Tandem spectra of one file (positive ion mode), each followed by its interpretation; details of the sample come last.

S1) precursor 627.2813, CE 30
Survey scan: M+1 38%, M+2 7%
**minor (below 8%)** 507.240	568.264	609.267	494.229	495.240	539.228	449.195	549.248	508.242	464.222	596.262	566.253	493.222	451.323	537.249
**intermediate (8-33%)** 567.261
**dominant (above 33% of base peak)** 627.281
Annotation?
C35H39N4O7+; most likely C35H38N4O7 as [M+H]+. No structure assigned. Elutes at 4.2 min.
Structure candidates for C35H38N4O7 [M+H]+, most likely first: CCC1c2cc3[nH]c4c(c3C)C(=O)C(O)(C(=O)OC)c4c3nc(cc4[nH]c(cc(n2)C1C)c(C(C)=O)c4C)C(C)C3CCC(=O)O 0.42 | none of these 0.58
Peak formulas, by exact mass: 494.229 C27H32N3O6+ | 495.240 C30H31N4O3+ | 507.240 C31H31N4O3+ | 539.228 C31H31N4O5+ loss of C4H8O2 | 549.248 C33H33N4O4+ loss of C2H6O3 | 567.261 C33H35N4O5+ loss of C2H4O2 | 627.281 C35H39N4O7+ (precursor)

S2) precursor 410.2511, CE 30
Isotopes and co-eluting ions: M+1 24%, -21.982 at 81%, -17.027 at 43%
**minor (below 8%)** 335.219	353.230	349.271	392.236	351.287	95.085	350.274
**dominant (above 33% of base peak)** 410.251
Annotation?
Tentative composition C20H37NNaO6+. This ion alone may not settle the call. Elutes at 4.1 min.
Peak formulas, by exact mass: 95.085 C7H11+ | 335.219 C18H32NaO4+ loss of C2H5NO2 | 353.230 C18H34NaO5+ loss of C2H3NO | 410.251 C20H37NNaO6+ (precursor)

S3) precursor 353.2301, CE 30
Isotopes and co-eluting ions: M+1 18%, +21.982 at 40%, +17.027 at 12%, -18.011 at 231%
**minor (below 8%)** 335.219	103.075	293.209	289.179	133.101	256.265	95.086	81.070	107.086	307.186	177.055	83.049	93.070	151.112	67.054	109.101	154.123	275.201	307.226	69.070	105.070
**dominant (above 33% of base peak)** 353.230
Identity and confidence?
Tentative composition C18H34NaO5+. This ion alone may not settle the call. Elutes at 4.2 min.
Peak formulas, by exact mass: 67.054 C5H7+ | 69.070 C5H9+ | 81.070 C6H9+ | 83.049 C5H7O+ | 93.070 C7H9+ | 95.086 C7H11+ | 103.075 C5H11O2+ | 105.070 C8H9+ | 107.086 C8H11+ | 109.101 C8H13+ | 133.101 C10H13+ | 151.112 C10H15O+ | 275.201 C18H27O2+ loss of H7NaO3 | 293.209 C16H30NaO3+ loss of C2H4O2 | 335.219 C18H32NaO4+ loss of H2O | 353.230 C18H34NaO5+ (precursor)

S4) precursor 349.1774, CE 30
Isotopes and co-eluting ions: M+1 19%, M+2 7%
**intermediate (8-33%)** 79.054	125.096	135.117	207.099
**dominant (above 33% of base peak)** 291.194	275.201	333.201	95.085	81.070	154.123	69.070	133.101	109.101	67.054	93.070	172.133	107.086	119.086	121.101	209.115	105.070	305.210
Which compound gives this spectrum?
Tentative composition C18H30KO4+. Elutes at 4.2 min.
Peak formulas, by exact mass: 67.054 C5H7+ | 69.070 C5H9+ | 79.054 C6H7+ | 81.070 C6H9+ | 93.070 C7H9+ | 95.085 C7H11+ | 105.070 C8H9+ | 107.086 C8H11+ | 109.101 C8H13+ | 119.086 C9H11+ | 121.101 C9H13+ | 125.096 C8H13O+ | 133.101 C10H13+ | 135.117 C10H15+ | 275.201 C18H27O2+ loss of H3KO2

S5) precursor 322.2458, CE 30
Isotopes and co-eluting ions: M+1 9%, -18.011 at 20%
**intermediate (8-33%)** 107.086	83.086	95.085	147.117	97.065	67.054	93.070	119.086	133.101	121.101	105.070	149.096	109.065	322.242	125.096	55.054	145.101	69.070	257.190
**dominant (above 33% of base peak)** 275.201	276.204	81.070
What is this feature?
A weak lead: FA 18:4;O ethyl ester, C20H32O3, [M+H]+. What was isolated is the M+1 isotope of that ion. Elutes at 4.1 min.

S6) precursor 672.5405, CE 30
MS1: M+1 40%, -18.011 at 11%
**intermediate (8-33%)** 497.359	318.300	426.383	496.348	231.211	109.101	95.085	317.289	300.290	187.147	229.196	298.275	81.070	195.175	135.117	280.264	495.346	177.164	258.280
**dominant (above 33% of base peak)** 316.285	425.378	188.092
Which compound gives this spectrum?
Tentative composition C38H74NO8+. Elutes at 4.2 min.
Peak formulas, by exact mass: 81.070 C6H9+ | 95.085 C7H11+ | 109.101 C8H13+ | 135.117 C10H15+ | 177.164 C13H21+ | 188.092 C8H14NO4+ | 229.196 C17H25+ | 231.211 C17H27+ | 258.280 C16H36NO+ | 280.264 C18H34NO+ | 298.275 C18H36NO2+ | 300.290 C18H38NO2+ | 316.285 C18H38NO3+ | 318.300 C18H40NO3+

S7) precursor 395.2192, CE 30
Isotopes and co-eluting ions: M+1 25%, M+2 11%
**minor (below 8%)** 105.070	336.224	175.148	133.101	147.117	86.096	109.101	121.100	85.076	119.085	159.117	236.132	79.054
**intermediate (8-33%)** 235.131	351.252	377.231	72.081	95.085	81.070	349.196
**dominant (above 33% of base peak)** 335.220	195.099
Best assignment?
Composition C20H36KO5+; not identified further. This ion alone may not settle the call. Elutes at 4.1 min.

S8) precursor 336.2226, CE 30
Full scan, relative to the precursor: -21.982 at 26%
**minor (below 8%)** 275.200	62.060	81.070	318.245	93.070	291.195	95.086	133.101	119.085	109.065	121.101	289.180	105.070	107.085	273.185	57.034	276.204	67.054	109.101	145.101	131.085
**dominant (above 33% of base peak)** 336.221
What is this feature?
Tentative composition C18H32NaO4+. What was isolated is the M+1 isotope of that ion. Elutes at 4.2 min.

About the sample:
Organism: Medicago sativa (alfalfa silage)
Acquired on: Thermo Orbitrap Exploris 120
Sample metadata: material: alfalfa silage; method: positive mode; treatment: no inoculation (water spray control); factor: No inoculation; chromatography: Reversed phase; Phenomenex Kinetex HILIC (50 x 2.1 mm, 2.6 μm); sample source: CK Silage
Data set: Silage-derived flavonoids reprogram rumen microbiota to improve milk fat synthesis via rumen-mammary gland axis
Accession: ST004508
